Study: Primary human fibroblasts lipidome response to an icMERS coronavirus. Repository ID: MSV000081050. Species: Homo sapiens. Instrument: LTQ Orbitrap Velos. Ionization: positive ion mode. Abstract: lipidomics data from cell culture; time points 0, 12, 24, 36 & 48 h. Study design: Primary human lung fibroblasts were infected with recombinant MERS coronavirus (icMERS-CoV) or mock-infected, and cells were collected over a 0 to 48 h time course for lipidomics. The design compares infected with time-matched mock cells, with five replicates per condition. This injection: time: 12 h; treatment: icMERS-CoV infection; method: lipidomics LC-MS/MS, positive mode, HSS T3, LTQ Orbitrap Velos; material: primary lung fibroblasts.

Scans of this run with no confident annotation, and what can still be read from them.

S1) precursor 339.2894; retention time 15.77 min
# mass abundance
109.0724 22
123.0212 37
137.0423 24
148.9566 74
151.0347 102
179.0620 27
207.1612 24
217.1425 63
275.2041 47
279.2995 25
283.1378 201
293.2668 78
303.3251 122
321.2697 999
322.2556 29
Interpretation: The ion is C21H39O3+. This scan alone may not settle the call. Some main peaks are unassigned, so the spectrum may be mixed.

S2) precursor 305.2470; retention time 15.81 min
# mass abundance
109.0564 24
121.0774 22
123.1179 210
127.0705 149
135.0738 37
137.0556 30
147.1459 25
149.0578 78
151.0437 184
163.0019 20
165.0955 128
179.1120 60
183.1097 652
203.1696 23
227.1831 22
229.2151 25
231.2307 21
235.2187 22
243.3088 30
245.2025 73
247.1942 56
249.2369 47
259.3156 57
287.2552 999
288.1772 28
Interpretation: The ion is C20H33O2+. This scan alone may not settle the call. Some main peaks are unassigned, so the spectrum may be mixed.

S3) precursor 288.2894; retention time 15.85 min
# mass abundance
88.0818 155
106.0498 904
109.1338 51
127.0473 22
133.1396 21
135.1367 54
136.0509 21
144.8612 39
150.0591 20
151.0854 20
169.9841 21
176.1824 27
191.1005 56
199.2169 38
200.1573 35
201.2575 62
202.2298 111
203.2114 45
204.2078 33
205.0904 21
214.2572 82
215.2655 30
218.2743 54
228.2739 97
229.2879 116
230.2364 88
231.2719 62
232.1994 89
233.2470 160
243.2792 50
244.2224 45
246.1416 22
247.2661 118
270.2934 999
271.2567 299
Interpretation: Tentative composition C17H38NO2+. Some main peaks are unassigned, so the spectrum may be mixed.

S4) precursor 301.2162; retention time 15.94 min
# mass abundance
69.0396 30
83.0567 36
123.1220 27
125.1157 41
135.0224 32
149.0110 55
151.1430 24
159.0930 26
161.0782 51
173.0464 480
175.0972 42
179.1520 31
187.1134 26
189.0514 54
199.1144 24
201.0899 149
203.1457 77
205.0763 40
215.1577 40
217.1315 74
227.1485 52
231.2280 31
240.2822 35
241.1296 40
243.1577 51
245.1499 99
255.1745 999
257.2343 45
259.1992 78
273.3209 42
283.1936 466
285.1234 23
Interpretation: Tentative composition C20H29O2+.

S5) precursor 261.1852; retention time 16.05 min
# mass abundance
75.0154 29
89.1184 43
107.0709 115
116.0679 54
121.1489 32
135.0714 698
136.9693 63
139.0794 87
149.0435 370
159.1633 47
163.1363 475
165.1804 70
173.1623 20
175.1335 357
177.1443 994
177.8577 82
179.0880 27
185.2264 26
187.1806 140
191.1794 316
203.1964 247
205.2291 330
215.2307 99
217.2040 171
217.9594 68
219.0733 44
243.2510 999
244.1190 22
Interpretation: The ion is C17H25O2+. This scan alone may not settle the call. Some main peaks are unassigned, so the spectrum may be mixed.

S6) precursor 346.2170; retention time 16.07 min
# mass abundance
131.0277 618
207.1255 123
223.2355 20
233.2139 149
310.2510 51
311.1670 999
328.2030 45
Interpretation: Tentative composition C24H28NO+. This scan alone may not settle the call.

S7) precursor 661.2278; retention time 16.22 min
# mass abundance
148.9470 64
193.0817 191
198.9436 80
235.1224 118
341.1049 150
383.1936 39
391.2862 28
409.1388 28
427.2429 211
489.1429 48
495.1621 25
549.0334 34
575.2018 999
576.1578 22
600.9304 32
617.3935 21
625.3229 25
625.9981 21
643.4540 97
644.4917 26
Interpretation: Tentative composition C36H37O12+. This scan alone may not settle the call.

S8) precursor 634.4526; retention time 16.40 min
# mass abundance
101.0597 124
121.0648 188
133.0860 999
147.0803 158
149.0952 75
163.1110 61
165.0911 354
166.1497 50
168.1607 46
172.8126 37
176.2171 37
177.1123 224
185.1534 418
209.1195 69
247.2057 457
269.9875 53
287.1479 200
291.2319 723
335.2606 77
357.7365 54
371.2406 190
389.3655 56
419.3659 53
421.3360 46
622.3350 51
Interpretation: Tentatively Nonoxynol-9, CCCCCCCCCc1ccc(OCCOCCOCCOCCOCCOCCOCCOCCOCCO)cc1 (C33H60O10, [M+NH4]+). Estimated probability 0.63.
Possible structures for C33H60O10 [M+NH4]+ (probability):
  Nonoxynol-9, CCCCCCCCCc1ccc(OCCOCCOCCOCCOCCOCCOCCOCCOCCO)cc1: 0.63
  CCC(C)CC(C)(CC)c1ccc(OCCOCCOCCOCCOCCOCCOCCOCCOCCO)cc1: 0.06
  CCC(C)CCC(CC)c1ccc(OCCOCCOCCOCCOCCOCCOCCOCCOCCO)cc1: 0.05
  CCCCCCC(C)(C)c1ccc(OCCOCCOCCOCCOCCOCCOCCOCCOCCO)cc1: 0.04
  other: 0.22
Peak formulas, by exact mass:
  291.2319 C19H31O2+
  287.1479 C14H23O6+
  247.2057 C17H27O+
  185.1534 C11H21O2+
  177.1123 C8H17O4+
  165.0911 C10H13O2+
  163.1110 C11H15O+
  149.0952 C10H13O+
  147.0803 C10H11O+
  133.0860 C6H13O3+
  121.0648 C8H9O+
  101.0597 C5H9O2+

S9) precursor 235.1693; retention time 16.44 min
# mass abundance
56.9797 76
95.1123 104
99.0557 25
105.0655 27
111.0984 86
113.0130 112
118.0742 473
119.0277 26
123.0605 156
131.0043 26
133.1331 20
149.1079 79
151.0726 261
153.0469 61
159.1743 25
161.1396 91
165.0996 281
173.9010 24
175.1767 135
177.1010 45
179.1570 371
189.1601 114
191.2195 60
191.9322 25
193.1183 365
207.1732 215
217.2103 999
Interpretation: Tentative composition C15H23O2+. Some main peaks are unassigned, so the spectrum may be mixed.

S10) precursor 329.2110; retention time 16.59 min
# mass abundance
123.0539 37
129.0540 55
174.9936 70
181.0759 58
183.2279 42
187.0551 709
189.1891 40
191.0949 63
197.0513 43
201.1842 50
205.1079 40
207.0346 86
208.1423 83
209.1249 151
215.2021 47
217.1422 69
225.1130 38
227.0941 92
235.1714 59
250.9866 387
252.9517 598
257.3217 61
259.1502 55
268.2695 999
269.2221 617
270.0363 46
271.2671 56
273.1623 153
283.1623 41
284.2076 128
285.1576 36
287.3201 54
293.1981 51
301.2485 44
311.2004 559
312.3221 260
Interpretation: Tentative composition C21H29O3+. Some main peaks are unassigned, so the spectrum may be mixed.

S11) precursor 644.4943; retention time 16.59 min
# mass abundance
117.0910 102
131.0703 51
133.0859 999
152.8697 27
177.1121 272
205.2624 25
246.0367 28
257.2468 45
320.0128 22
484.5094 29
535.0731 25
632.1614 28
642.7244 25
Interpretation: [M+NH4]+ of C32H66O11; a weak lead is CCCCCCCCCCCCOCCOCCOCCOCCOCCOCCOCCOCCOCCOCCO or something close to it. Estimated probability 0.52.
Possible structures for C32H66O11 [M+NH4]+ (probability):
  CCCCCCCCCCCCOCCOCCOCCOCCOCCOCCOCCOCCOCCOCCO: 0.39
  other: 0.61
Peak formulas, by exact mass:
  257.2468 C16H33O2+
  177.1121 C8H17O4+
  133.0859 C6H13O3+
  131.0703 C6H11O3+
  117.0910 C6H13O2+

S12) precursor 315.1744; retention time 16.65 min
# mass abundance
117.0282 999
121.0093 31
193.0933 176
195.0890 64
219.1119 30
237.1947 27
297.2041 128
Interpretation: Tentative composition C23H23O+. Another ion of the same compound would help confirm this. Some main peaks are unassigned, so the spectrum may be mixed.

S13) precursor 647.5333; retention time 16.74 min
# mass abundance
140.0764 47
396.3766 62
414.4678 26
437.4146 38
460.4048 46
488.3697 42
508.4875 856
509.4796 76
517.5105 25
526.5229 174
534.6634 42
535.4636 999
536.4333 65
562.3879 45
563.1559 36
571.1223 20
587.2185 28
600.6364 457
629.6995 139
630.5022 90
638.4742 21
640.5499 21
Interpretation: Likely inorganic or metal-containing ion. This scan alone may not settle the call. Estimated probability 0.77.

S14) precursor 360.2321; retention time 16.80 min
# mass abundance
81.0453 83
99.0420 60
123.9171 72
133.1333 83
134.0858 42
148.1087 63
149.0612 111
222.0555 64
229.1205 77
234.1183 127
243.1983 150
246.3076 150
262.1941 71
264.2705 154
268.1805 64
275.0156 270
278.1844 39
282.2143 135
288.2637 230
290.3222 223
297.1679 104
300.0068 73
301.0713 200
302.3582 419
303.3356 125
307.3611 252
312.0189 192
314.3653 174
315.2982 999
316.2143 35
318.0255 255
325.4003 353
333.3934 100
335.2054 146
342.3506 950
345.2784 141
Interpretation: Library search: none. No formula scored well. Small ions: 133.1333 C6H17N2O+, 81.0453 C4H5N2+.

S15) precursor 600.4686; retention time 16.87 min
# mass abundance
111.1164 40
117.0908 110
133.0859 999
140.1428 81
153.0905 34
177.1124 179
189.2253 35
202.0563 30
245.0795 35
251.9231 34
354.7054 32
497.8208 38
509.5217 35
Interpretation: [M+NH4]+ of C30H62O10; probably Polidocanol, CCCCCCCCCCCCOCCOCCOCCOCCOCCOCCOCCOCCOCCO or a near isomer. Estimated probability 0.88.
Possible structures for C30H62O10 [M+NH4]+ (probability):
  Polidocanol, CCCCCCCCCCCCOCCOCCOCCOCCOCCOCCOCCOCCOCCO: 0.88
  other: 0.12
Peak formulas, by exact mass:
  177.1124 C8H17O4+
  133.0859 C6H13O3+
  117.0908 C6H13O2+

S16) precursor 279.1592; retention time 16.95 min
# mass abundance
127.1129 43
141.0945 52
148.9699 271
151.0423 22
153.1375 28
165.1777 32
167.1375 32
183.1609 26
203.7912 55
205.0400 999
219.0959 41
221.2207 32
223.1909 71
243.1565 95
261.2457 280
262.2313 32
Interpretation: The ion is C16H23O4+. This scan alone may not settle the call. Some main peaks are unassigned, so the spectrum may be mixed.
